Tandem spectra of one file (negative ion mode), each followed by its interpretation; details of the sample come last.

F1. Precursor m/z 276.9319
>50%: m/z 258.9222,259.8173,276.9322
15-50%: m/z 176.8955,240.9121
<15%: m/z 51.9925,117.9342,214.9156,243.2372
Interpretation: Reads as inorganic or metal-containing ion. Estimated probability 0.80. RT 55 s. Energy setting: 40.

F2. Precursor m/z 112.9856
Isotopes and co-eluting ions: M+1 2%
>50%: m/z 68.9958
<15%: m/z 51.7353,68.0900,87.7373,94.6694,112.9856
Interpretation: [M-H]- of C2HF3O2; best candidate, uncertain: Trifluoroacetic acid, O=C(O)C(F)(F)F. Class: Carboxylic acids and derivatives. A better scan would help confirm this. Estimated probability 0.61. RT 54 s. Energy setting: 40.
Peak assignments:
  112.9856 = C2F3O2- (precursor)
  68.9958 = CF3- (loss of CO2)
Ranked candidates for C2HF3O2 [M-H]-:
  Trifluoroacetic acid, O=C(O)C(F)(F)F: 0.61
  2,2-difluoro-2-hydroxyacetyl fluoride, O=C(F)C(O)(F)F: 0.06
  3,3,4-trifluorodioxetane, FC1OOC1(F)F: 0.04
  other: 0.29

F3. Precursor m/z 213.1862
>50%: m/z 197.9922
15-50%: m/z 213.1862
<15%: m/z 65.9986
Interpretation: Composition C13H25O2-; not identified further. A better scan would help confirm this. The spectrum may be mixed. RT 52 s. Energy setting: 40.

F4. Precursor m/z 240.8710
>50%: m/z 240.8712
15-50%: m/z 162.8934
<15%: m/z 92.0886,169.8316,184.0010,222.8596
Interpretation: Reads as inorganic or metal-containing ion. Estimated probability 0.65. The spectrum may be mixed. RT 54 s. Energy setting: 40.

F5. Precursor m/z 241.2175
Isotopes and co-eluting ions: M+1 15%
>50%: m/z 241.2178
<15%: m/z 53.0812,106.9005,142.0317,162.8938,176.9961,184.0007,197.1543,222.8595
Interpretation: Likely formula C15H30O2 ([M-H]-, ion C15H29O2-). RT 57 s. Energy setting: 40.

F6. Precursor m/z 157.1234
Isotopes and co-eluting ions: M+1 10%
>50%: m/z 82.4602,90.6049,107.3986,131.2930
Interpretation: Best ion formula, uncertain: C9H17O2-. A better scan would help confirm this. Much of the strong signal is not assigned to this ion. RT 51 s. Energy setting: 40.

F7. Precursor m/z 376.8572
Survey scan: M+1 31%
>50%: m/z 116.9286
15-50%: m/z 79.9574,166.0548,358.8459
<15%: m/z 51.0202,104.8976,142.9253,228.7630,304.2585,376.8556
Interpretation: Reads as inorganic or metal-containing ion. Estimated probability 0.80. RT 53 s. Energy setting: 40.

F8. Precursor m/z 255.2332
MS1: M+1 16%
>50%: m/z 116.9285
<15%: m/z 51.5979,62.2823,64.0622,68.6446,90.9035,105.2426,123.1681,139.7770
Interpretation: Best ion formula, uncertain: C16H31O2-. Much of the strong signal is not assigned to this ion. RT 46 s. Energy setting: 40.

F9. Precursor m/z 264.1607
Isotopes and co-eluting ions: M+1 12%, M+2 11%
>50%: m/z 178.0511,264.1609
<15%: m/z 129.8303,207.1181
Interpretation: Best ion formula, uncertain: C15H22NO3-. Estimated probability 0.79. RT 54 s. Energy setting: 40.
Peak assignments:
  264.1609 = C15H22NO3- (precursor)
  178.0511 = C9H8NO3- (loss of C6H14)

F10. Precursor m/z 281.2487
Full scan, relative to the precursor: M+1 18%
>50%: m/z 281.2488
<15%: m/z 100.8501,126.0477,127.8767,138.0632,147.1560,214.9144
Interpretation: Best ion formula, uncertain: C18H33O2-. RT 46 s. Energy setting: 40.

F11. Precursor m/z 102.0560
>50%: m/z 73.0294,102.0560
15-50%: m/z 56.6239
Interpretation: Likely formula C4H9NO2 ([M-H]-, ion C4H8NO2-). A better scan would help confirm this. Estimated probability 0.85. RT 57 s. Energy setting: 40.
Peak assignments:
  102.0560 = C4H8NO2- (precursor)
  73.0294 = C3H5O2- (loss of CH3N)
Ranked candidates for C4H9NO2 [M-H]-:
  3-aminoisobutanoic acid, CC(CN)C(=O)O: 0.13
  other: 0.87

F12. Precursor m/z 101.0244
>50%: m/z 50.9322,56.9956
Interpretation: Composition C4H5O3-; not identified further. A better scan would help confirm this. The spectrum may be mixed. RT 48 s. Energy setting: 40.

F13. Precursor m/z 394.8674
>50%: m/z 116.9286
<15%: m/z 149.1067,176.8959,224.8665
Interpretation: Reads as inorganic or metal-containing ion. Estimated probability 0.65. RT 50 s. Energy setting: 40.

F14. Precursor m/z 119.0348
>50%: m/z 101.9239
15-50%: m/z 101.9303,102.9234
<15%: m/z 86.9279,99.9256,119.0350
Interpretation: Reads as inorganic or metal-containing ion. Estimated probability 0.80. The spectrum may be mixed. RT 46 s. Energy setting: 40.

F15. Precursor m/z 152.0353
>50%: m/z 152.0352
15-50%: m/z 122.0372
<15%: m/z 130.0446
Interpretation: Composition C7H6NO3-; not identified further. A better scan would help confirm this. RT 59 s. Energy setting: 40.

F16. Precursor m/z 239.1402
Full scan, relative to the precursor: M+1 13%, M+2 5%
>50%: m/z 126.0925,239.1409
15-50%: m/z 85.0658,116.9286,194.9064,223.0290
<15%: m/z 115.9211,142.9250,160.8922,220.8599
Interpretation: No formula scored well. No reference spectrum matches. RT 57 s. Energy setting: 40.

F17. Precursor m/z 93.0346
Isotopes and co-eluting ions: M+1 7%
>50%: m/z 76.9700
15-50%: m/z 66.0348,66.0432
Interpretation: Best ion formula, uncertain: C6H5O-. Much of the strong signal is not assigned to this ion. RT 58 s. Energy setting: 40.

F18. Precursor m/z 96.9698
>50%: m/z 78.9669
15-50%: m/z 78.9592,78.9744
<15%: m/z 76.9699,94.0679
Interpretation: Reads as inorganic or metal-containing ion. Estimated probability 0.80. RT 56 s. Energy setting: 40.

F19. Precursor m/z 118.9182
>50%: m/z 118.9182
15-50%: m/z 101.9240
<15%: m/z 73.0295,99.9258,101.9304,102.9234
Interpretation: Reads as inorganic or metal-containing ion. Estimated probability 0.80. The spectrum may be mixed. RT 45 s. Energy setting: 40.

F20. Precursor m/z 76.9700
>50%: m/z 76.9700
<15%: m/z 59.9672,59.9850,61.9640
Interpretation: Reads as inorganic or metal-containing ion. A better scan would help confirm this. Estimated probability 0.78. RT 46 s. Energy setting: 40.

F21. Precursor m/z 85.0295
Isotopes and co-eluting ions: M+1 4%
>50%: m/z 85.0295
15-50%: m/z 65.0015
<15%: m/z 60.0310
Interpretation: Composition C4H5O2-; not identified further. A better scan would help confirm this. RT 56 s. Energy setting: 40.

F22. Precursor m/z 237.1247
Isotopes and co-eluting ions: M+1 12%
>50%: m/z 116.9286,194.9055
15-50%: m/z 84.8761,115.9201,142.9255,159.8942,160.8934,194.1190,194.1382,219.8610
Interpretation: Likely formula C12H18N2O3 ([M-H]-, ion C12H17N2O3-). Much of the strong signal is not assigned to this ion. RT 58 s. Energy setting: 40.

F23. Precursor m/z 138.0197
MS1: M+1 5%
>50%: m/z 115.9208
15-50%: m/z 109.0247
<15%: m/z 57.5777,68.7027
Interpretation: Likely formula C6H5NO3 ([M-H]-, ion C6H4NO3-). Much of the strong signal is not assigned to this ion. RT 51 s. Energy setting: 40.

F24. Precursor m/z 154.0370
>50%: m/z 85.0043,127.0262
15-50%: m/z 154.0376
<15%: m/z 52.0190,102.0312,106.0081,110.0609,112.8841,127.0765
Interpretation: Neutral losses: HCN to 127.0262. No formula scored well. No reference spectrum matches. The spectrum may be mixed. RT 49 s. Energy setting: 40.

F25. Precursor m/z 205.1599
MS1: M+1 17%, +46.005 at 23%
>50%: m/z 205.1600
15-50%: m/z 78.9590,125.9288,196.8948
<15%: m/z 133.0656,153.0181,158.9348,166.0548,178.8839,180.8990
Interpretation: Best ion formula, uncertain: C14H21O-. The call may need more than this one scan. RT 51 s. Energy setting: 40.

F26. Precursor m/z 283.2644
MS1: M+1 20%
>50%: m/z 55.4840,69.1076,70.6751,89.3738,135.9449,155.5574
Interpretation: Best ion formula, uncertain: C18H35O2-. A better scan would help confirm this. Much of the strong signal is not assigned to this ion. RT 47 s. Energy setting: 40.

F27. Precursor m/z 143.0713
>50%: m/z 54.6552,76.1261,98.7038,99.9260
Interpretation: Best ion formula, uncertain: C7H11O3-. A better scan would help confirm this. The spectrum may be mixed. RT 52 s. Energy setting: 40.

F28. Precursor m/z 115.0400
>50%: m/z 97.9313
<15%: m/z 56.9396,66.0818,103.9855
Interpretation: Best ion formula, uncertain: C5H7O3-. The spectrum may be mixed. RT 59 s. Energy setting: 40.

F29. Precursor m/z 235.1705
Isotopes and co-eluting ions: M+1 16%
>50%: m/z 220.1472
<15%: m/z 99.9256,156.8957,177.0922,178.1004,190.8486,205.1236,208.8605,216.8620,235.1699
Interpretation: Candidate ion formulas, none certain: C15H23O2- (50% of fragment height). If right, neutral C15H24O2, [M-H]-. Under C15H23O2-: main product ions: 205.1236 C13H17O2-, 177.0922 C11H13O2-. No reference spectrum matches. RT 57 s. Energy setting: 40.

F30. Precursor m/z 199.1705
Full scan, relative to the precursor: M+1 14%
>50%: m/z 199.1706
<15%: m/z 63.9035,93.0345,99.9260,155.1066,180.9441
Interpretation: Best ion formula, uncertain: C12H23O2-. RT 56 s. Energy setting: 40.

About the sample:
Instrument: Thermo Q Exactive HF-X Orbitrap
Preparation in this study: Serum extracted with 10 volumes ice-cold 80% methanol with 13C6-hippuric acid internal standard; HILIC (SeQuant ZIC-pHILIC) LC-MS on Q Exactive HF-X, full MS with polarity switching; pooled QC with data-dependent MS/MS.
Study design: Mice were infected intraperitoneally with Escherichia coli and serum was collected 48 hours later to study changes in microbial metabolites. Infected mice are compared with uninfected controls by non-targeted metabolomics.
Run type: pooled QC
Method: negative ion data-dependent MS/MS
This injection: chromatography: HILIC; SeQuant ZIC- pHILIC (150 x 2.1mm,5um); material: Blood (serum)
Title: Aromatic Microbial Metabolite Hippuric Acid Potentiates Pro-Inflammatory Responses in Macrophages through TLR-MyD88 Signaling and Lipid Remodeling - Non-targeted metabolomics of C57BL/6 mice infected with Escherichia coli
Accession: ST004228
